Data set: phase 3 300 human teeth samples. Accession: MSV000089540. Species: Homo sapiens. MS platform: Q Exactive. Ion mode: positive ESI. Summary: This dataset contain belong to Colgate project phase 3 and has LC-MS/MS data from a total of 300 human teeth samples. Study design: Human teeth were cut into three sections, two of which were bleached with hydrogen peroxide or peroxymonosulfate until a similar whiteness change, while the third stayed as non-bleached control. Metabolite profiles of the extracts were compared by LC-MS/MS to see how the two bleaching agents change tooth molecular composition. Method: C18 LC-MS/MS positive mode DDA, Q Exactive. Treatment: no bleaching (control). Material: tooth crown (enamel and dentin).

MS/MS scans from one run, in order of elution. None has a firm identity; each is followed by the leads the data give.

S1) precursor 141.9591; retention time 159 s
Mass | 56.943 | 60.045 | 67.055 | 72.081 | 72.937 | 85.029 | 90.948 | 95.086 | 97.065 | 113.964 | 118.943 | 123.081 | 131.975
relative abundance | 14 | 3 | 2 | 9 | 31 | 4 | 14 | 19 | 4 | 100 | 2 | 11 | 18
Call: Reads as iron adduct ion (FeC3H4NO2+). (p = 0.97)

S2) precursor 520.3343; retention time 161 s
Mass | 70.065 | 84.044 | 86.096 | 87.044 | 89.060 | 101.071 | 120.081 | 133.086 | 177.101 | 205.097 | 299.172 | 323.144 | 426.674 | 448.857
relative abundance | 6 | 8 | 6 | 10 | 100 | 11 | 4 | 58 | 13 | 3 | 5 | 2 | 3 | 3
label | - | - | - | C4H7O2+ | C4H9O2+ | - | - | C6H13O3+ | - | - | C12H27O8+ | - | - | -
Call: Tentatively undecaethylene glycol, OCCOCCOCCOCCOCCOCCOCCOCCOCCOCCOCCO (C22H46O12, [M+NH4]+). (p = 0.55).
Chance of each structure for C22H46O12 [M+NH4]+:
  undecaethylene glycol, OCCOCCOCCOCCOCCOCCOCCOCCOCCOCCOCCO 0.55
  not listed 0.45

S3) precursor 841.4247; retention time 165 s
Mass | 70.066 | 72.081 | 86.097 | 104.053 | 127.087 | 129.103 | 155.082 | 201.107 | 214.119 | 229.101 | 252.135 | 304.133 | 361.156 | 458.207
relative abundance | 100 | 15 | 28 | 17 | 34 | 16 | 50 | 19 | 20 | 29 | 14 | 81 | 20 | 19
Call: By mass alone: 155.082 C7H11N2O2+, 129.103 C6H13N2O+, 127.087 C6H11N2O+, 86.097 C5H12N+, 72.081 C4H10N+, 70.066 C4H8N+. Possible markers: 86.097 (leucine or isoleucine immonium), 70.066 (proline immonium).

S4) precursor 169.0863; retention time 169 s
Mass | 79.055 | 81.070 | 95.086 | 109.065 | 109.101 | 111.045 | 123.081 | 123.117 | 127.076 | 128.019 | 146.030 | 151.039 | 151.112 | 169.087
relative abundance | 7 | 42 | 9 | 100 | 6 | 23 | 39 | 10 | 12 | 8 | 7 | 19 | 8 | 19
label | C6H7+ loss of C3H6O3 | C6H9+ loss of C3H4O3 | C7H11+ loss of C2H2O3 | C7H9O+ loss of C2H4O2 | - | C6H7O2+ loss of C3H6O | C8H11O+ loss of CH2O2 | - | C7H11O2+ loss of C2H2O | - | - | - | - | precursor
Call: C9H13O3+; most likely C9H12O3 as [M+H]+. No structure assigned. (p = 0.80).
Chance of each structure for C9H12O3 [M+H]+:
  3,5-dimethyl-5-(2-oxopropyl)furan-2-one, CC(=O)CC1(C)C=C(C)C(=O)O1 0.10
  3-methyl-2-(3-oxobutyl)-2H-furan-5-one, CC(=O)CCC1OC(=O)C=C1C 0.08
  CC(=O)CC1(C)OC(C)=CC1=O (in silico) 0.04
  not listed 0.78

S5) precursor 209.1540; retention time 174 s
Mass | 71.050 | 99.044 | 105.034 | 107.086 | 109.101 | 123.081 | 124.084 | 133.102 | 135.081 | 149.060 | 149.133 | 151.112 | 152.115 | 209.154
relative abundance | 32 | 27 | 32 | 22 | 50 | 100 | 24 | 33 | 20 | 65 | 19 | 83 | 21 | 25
label | C4H7O+ loss of C9H14O | C5H7O2+ loss of C8H14 | C7H5O+ loss of C6H16O | C8H11+ loss of C5H10O2 | C8H13+ loss of C5H8O2 | C8H11O+ loss of C5H10O | - | C10H13+ loss of C3H8O2 | C9H11O+ loss of C4H10O | - | C11H17+ loss of C2H4O2 | C10H15O+ loss of C3H6O | - | precursor
Call: C13H21O2+; most likely C13H20O2 as [M+H]+. No structure assigned. (p = 0.79).
Chance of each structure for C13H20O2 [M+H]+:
  CC(=O)C=CC12OC1(C)CCCC2(C)C 0.22
  3,5,5-trimethyl-4-(3-oxobutyl)cyclohex-2-en-1-one, CC(=O)CCC1C(C)=CC(=O)CC1(C)C 0.09
  not listed 0.69

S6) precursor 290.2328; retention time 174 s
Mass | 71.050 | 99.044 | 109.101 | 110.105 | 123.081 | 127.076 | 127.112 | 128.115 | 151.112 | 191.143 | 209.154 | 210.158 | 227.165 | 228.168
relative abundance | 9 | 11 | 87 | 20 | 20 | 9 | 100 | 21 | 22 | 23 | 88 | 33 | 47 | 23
label | C4H7O+ | C5H7O2+ loss of C10H25NO2 | C8H13+ loss of C7H19NO4 | - | C8H11O+ loss of C7H21NO3 | C7H11O2+ loss of C8H21NO2 | C8H15O+ loss of C7H17NO3 | - | C10H15O+ loss of C5H17NO3 | C13H19O+ loss of C2H13NO3 | C13H21O2+ loss of C2H11NO2 | - | C13H23O3+ loss of C2H9NO | -
Call: C15H32NO4+; most likely C15H28O4 as [M+NH4]+. No structure assigned. (p = 0.84)

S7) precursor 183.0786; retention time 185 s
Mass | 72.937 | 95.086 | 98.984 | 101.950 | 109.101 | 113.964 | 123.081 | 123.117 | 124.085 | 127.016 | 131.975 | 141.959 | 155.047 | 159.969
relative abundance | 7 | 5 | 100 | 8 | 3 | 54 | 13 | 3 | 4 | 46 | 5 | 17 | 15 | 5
label | - | - | H4O4P+ loss of C6H12 | - | - | - | - | - | - | C2H8O4P+ loss of C4H8 | - | - | C4H12O4P+ loss of C2H4 | -
Call: Tentatively Triethyl phosphate, CCOP(=O)(OCC)OCC or a related isomer (C6H15O4P, [M+H]+). (p = 0.66).
Chance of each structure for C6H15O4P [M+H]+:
  Triethyl phosphate, CCOP(=O)(OCC)OCC 0.18
  not listed 0.82

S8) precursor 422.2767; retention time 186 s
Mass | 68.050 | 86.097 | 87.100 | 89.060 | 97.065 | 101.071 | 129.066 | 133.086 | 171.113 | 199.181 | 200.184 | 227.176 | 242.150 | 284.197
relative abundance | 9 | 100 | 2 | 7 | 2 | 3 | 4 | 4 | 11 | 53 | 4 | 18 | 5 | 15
label | - | - | - | C4H9O2+ | - | - | - | - | - | - | - | - | - | -
Call: Ion formula probably C20H40NO8+. A better scan would help confirm this. (p = 0.73)

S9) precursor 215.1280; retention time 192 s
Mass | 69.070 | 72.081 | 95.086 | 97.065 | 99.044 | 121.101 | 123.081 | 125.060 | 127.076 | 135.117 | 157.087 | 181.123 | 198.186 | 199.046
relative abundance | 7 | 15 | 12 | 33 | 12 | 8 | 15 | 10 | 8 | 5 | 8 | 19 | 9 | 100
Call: Ion formula probably C11H19O4+. Some main peaks are unassigned, so the spectrum may be mixed.

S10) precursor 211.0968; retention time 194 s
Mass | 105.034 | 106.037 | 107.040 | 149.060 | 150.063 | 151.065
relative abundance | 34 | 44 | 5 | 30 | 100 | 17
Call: Ion formula C11H15O4+; adduct and structure open. Some main peaks are unassigned, so the spectrum may be mixed.

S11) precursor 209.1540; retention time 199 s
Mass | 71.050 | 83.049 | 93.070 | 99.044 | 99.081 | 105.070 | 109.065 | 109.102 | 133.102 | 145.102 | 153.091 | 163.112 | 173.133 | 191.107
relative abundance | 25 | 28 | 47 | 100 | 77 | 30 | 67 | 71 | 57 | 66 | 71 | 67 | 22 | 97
label | C4H7O+ loss of C9H14O | C5H7O+ loss of C8H14O | C7H9+ loss of C6H12O2 | C5H7O2+ loss of C8H14 | C6H11O+ loss of C7H10O | C8H9+ loss of C5H12O2 | C7H9O+ loss of C6H12O | C8H13+ loss of C5H8O2 | C10H13+ loss of C3H8O2 | C11H13+ loss of C2H8O2 | C9H13O2+ loss of C4H8 | C11H15O+ loss of C2H6O | C13H17+ loss of 2 H2O | -
Call: C13H21O2+; most likely C13H20O2 as [M+H]+. No structure assigned. (p = 0.85)

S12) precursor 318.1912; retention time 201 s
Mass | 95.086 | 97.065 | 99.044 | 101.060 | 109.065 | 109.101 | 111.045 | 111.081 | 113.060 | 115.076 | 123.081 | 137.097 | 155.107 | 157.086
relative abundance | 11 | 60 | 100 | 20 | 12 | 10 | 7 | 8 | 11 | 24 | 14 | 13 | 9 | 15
label | C7H11+ | C6H9O+ | C5H7O2+ | C5H9O2+ | C7H9O+ | C8H13+ | C6H7O2+ | C7H11O+ | C6H9O2+ | C6H11O2+ | C8H11O+ loss of C7H17NO5 | C9H13O+ loss of C6H15NO5 | C9H15O2+ loss of C6H13NO4 | C8H13O3+ loss of C7H15NO3
Call: C15H28NO6+; most likely C15H24O6 as [M+NH4]+. No structure assigned. (p = 0.87).
Chance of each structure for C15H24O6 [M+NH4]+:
  CC=COC1C(C2COC(C)(C)O2)OC2OC(C)(C)OC21 0.11
  not listed 0.89

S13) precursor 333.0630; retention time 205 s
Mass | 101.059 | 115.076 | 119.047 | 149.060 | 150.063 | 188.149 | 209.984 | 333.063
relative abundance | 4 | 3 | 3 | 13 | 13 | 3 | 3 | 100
label | C5H9O2+ | C6H11O2+ | C6H8NaO+ | C9H9O2+ loss of C3H5N4NaO2S | C5H9N3NaO+ loss of C7H5NO3S | - | C6H5NNaO4S+ loss of C6H9N3 | precursor
Call: [M+Na]+ of C12H14N4O4S, probably Sulfadimethoxine, COc1cc(NS(=O)(=O)c2ccc(N)cc2)nc(OC)n1. This ion alone may not settle the call. (p = 0.74)

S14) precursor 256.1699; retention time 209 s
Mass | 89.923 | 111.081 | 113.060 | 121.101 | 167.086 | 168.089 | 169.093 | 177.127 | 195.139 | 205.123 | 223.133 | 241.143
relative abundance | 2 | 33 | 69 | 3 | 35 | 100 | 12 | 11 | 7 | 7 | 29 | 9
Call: Ion formula probably C17H22NO+. Some main peaks are unassigned, so the spectrum may be mixed.

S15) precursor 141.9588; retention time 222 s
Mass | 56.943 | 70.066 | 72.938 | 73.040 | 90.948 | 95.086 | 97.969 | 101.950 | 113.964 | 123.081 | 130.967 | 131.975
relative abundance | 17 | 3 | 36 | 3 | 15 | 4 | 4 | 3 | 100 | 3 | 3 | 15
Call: Likely inorganic or metal-containing ion. (p = 0.80)
